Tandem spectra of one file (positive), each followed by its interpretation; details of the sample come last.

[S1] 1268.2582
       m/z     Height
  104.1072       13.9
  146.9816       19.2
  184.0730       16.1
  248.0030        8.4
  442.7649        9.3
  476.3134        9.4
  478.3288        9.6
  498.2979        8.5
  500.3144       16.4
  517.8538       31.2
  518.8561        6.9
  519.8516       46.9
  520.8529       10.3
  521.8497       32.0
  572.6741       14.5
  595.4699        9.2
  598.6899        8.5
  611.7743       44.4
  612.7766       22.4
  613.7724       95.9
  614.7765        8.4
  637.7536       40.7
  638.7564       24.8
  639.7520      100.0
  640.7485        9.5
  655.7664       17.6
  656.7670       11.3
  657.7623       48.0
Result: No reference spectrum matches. No confident formula. Low-mass fragments fit 104.1072 C5H14NO+. RT = 63.9 min

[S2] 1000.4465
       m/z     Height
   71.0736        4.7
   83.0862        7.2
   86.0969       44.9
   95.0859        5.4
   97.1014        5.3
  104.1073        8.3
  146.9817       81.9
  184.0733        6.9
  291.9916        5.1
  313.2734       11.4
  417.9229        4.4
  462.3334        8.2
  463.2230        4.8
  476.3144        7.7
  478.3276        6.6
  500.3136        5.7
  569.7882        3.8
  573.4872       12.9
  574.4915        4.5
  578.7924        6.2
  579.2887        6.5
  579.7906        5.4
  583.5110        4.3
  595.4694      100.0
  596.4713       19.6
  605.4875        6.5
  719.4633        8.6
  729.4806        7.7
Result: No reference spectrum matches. No confident formula. Low-mass fragments fit 104.1073 C5H14NO+, 97.1014 C7H13+, 95.0859 C7H11+, 86.0969 C5H12N+, 83.0862 C6H11+. RT = 63.9 min

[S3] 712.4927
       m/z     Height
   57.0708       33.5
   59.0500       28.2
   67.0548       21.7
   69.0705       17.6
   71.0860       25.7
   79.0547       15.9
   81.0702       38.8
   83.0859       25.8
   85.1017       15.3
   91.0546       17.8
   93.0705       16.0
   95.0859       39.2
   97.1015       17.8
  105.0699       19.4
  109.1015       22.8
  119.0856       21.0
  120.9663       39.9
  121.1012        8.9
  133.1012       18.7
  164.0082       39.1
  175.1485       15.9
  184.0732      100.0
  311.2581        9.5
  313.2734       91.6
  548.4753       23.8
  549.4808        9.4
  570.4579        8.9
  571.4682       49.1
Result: Ion formula probably C39H71NO8P+. Class: Glycerophospholipids. Estimated probability 0.88. RT = 64.1 min.
Peak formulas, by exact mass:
  57.0708 = C4H9+
  59.0500 = C3H7O+
  67.0548 = C5H7+
  69.0705 = C5H9+
  71.0860 = C5H11+
  79.0547 = C6H7+
  81.0702 = C6H9+
  83.0859 = C6H11+
  85.1017 = C6H13+
  91.0546 = C7H7+
  93.0705 = C7H9+
  95.0859 = C7H11+
  97.1015 = C7H13+
  105.0699 = C8H9+
  109.1015 = C8H13+
  119.0856 = C9H11+
  121.1012 = C9H13+
  133.1012 = C10H13+
  175.1485 = C13H19+
  184.0732 = C5H15NO4P+
  311.2581 = C19H35O3+

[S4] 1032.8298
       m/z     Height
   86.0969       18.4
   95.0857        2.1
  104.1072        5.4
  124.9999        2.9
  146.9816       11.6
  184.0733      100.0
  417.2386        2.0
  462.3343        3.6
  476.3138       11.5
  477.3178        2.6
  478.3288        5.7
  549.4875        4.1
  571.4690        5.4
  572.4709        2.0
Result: Ion C62H115NO8P+, likely [M+H]+ of C62H114NO8P; structure open. Class: Glycerophospholipids. Estimated probability 0.88. RT = 64.2 min.
Peak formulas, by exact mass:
  86.0969 = C5H12N+
  104.1072 = C5H14NO+
  184.0733 = C5H15NO4P+
  476.3138 = C24H47NO6P+

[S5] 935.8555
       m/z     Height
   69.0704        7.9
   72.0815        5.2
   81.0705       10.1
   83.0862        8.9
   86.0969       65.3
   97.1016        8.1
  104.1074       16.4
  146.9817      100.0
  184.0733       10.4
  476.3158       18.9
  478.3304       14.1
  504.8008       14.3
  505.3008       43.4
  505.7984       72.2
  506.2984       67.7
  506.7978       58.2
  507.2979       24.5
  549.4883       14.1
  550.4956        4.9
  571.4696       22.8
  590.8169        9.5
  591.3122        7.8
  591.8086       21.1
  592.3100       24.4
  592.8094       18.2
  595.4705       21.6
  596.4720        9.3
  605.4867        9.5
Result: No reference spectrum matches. No confident formula. Low-mass fragments fit 104.1074 C5H14NO+, 97.1016 C7H13+, 86.0969 C5H12N+, 83.0862 C6H11+, 81.0705 C6H9+, 72.0815 C4H10N+, 69.0704 C5H9+. Possible markers: 104.1074 (choline). RT = 64.2 min

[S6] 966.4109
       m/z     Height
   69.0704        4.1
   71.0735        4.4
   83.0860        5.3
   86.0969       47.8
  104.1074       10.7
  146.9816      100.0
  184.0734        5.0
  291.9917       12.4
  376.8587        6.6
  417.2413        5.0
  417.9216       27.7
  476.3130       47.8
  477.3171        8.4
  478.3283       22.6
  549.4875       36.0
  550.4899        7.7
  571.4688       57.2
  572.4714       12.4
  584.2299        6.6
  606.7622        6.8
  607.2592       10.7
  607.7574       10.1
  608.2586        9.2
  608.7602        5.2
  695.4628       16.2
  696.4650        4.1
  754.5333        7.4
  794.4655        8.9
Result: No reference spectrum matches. No confident formula. Low-mass fragments fit 104.1074 C5H14NO+, 86.0969 C5H12N+, 83.0860 C6H11+. RT = 64.3 min

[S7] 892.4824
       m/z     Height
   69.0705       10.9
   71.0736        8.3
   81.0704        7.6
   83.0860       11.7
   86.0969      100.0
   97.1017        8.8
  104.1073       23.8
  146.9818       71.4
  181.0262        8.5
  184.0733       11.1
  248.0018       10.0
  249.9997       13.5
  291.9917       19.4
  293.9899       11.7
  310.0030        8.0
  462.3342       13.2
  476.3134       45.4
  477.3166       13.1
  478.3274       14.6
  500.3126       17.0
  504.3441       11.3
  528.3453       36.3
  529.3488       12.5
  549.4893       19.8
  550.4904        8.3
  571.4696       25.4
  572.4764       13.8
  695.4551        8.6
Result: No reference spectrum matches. No confident formula. Low-mass fragments fit 104.1073 C5H14NO+, 97.1017 C7H13+, 86.0969 C5H12N+, 83.0860 C6H11+, 81.0704 C6H9+, 69.0705 C5H9+. Possible markers: 104.1073 (choline). RT = 64.4 min

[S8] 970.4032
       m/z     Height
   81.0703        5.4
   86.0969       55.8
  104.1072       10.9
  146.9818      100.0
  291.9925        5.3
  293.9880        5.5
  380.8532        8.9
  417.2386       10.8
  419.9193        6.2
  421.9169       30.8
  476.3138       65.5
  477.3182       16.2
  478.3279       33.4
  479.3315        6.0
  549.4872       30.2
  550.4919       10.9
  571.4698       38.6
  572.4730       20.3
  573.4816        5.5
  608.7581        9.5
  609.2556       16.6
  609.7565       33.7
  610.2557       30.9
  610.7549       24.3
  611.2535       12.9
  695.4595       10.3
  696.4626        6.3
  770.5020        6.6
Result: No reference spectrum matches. No confident formula. Low-mass fragments fit 104.1072 C5H14NO+, 86.0969 C5H12N+, 81.0703 C6H9+. RT = 64.4 min

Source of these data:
Organism: Vulcanidas insolatus
Mass spectrometer: Q Exactive
Preparation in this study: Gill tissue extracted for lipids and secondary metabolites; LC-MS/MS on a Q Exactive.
Material: gill tissue
Study: Bathymodiolus comp
